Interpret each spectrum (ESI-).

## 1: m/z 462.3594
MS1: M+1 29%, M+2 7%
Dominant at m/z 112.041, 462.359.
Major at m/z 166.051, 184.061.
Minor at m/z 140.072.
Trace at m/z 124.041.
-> Best ion formula, uncertain: C28H48NO4-. (p = 0.57). It comes off at 656 s.
Peak formulas, by exact mass: 112.041 = C5H6NO2-; 124.041 = C6H6NO2-; 140.072 = C7H10NO2-; 166.051 = C8H8NO3-; 184.061 = C8H10NO4-; 462.359 = C28H48NO4- (precursor)

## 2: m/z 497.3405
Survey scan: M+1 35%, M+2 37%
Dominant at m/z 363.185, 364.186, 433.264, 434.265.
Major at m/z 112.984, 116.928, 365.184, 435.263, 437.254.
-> Best ion formula, uncertain: C29H50ClO4-. Another ion of the same compound would help confirm this. Some main peaks are unassigned, so the spectrum may be mixed. It comes off at 674 s.

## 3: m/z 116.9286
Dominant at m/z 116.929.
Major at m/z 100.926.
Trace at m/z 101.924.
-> Likely inorganic or metal-containing ion. (p = 0.80). It comes off at 665 s.

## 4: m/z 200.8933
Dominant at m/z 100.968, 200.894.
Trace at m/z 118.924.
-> Likely inorganic or metal-containing ion. A better scan would help confirm this. (p = 0.78). It comes off at 699 s.

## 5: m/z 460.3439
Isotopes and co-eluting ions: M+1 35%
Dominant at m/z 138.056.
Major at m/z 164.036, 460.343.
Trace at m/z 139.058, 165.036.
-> Best ion formula, uncertain: C28H46NO4-. (p = 0.54). It comes off at 675 s.
Candidates for C28H47NO4 [M-H]-, with the chance of each: 45% CC(=CCOC(=O)CCC1=C(C)C(O)=NC1=O)CCCC(C)CCCC(C)CCCC(C)C; 55% none of these
Peak formulas, by exact mass: 138.056 = C7H8NO2-; 164.036 = C8H6NO3-; 460.343 = C28H46NO4- (precursor)

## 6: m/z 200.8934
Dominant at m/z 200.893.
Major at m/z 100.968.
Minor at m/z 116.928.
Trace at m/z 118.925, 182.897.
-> Likely inorganic or metal-containing ion. A better scan would help confirm this. (p = 0.78). It comes off at 701 s.

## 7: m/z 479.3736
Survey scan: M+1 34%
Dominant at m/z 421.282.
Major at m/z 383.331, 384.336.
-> Best ion formula, uncertain: C29H51O5-. A better scan would help confirm this. It comes off at 663 s.

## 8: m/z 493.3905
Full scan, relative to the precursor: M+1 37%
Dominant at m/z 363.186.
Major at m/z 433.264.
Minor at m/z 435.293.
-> Best ion formula, uncertain: C30H53O5-. Another ion of the same compound would help confirm this. Some main peaks are unassigned, so the spectrum may be mixed. It comes off at 658 s.

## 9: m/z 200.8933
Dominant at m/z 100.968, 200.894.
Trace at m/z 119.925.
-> Likely inorganic or metal-containing ion. A better scan would help confirm this. (p = 0.78). It comes off at 698 s.

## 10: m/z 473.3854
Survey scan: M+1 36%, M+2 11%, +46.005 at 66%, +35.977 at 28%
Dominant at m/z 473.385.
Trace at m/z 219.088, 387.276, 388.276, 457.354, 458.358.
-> Best ion formula, uncertain: C27H53O6-. Another ion of the same compound would help confirm this. (p = 0.68). It comes off at 656 s.
Peak formulas, by exact mass: 219.088 = C9H15O6-; 387.276 = C21H39O6- loss of C6H14; 457.354 = C26H49O6- loss of CH4; 473.385 = C27H53O6- (precursor)

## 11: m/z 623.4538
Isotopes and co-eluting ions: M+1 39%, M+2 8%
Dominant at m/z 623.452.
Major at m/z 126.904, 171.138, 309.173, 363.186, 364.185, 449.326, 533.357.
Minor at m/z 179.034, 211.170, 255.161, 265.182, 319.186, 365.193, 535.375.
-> Best ion formula, uncertain: C36H63O8-. It comes off at 668 s.

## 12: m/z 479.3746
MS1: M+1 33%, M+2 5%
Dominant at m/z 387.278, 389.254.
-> Best ion formula, uncertain: C29H51O5-. A better scan would help confirm this. Some main peaks are unassigned, so the spectrum may be mixed. It comes off at 661 s.

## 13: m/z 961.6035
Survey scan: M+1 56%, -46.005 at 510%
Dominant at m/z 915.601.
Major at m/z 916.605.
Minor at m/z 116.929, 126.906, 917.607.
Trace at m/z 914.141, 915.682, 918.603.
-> Best ion formula, uncertain: C57H85O12-. Another ion of the same compound would help confirm this. (p = 0.81). It comes off at 660 s.
Peak formulas, by exact mass: 915.601 = C56H83O10- loss of CH2O2; 916.605 = C56H84O10-•

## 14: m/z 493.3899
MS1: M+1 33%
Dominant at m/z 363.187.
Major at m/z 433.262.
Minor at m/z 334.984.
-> Best ion formula, uncertain: C30H53O5-. Some main peaks are unassigned, so the spectrum may be mixed. It comes off at 661 s.

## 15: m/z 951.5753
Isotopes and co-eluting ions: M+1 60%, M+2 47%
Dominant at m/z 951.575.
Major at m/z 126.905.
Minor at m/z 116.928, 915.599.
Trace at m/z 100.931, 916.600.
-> Best ion formula, uncertain: C56H84ClO10-. Another ion of the same compound would help confirm this. It comes off at 660 s.

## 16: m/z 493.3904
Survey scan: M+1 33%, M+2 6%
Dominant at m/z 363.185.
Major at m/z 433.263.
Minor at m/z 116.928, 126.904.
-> Best ion formula, uncertain: C30H53O5-. Another ion of the same compound would help confirm this. Some main peaks are unassigned, so the spectrum may be mixed. It comes off at 659 s.

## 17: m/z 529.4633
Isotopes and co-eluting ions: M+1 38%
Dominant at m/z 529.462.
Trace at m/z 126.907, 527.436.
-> Best ion formula, uncertain: C35H61O3-. A better scan would help confirm this. It comes off at 665 s.

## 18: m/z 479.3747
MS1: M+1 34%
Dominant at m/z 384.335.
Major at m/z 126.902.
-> Best ion formula, uncertain: C29H51O5-. A better scan would help confirm this. Some main peaks are unassigned, so the spectrum may be mixed. It comes off at 660 s.

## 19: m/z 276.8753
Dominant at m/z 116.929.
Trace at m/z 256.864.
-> Likely inorganic or metal-containing ion. A better scan would help confirm this. (p = 0.78). It comes off at 694 s.

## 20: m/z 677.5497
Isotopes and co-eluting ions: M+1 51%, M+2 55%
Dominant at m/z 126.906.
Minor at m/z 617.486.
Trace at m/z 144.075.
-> Likely inorganic or metal-containing ion. A better scan would help confirm this. (p = 0.78). It comes off at 656 s.

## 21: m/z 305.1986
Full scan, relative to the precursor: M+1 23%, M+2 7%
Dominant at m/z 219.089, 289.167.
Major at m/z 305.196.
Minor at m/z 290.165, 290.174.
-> Best ion formula, uncertain: C15H29O6-. A better scan would help confirm this. It comes off at 654 s.

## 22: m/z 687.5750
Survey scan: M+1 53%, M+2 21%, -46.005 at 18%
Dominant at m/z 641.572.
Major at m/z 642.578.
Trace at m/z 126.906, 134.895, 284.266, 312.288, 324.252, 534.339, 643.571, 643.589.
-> Likely inorganic or metal-containing ion. (p = 0.80). It comes off at 668 s.

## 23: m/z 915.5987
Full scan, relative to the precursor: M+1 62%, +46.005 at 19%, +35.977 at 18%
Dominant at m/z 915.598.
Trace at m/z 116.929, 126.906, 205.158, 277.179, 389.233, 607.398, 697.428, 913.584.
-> Best ion formula, uncertain: C56H83O10-. A better scan would help confirm this. It comes off at 661 s.

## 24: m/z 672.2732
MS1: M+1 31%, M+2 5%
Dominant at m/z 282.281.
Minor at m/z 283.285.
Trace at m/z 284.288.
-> Tentative formulas, best first: C27H46NO18- (score 0.44, explains 53%). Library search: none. It comes off at 679 s.

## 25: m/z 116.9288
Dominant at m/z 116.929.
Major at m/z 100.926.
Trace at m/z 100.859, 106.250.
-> Likely inorganic or metal-containing ion. A better scan would help confirm this. (p = 0.78). It comes off at 652 s.

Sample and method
Sample origin: Asparagopsis taxiformis
Acquired on: Bruker timsTOF
Time: Fall
Sampling year: 2022
Material: gametophyte thalli
Sample metadata: chromatography: Reversed phase; Phenomenex Kinetex C18 (50 x 2.1mm,1.7um)
Data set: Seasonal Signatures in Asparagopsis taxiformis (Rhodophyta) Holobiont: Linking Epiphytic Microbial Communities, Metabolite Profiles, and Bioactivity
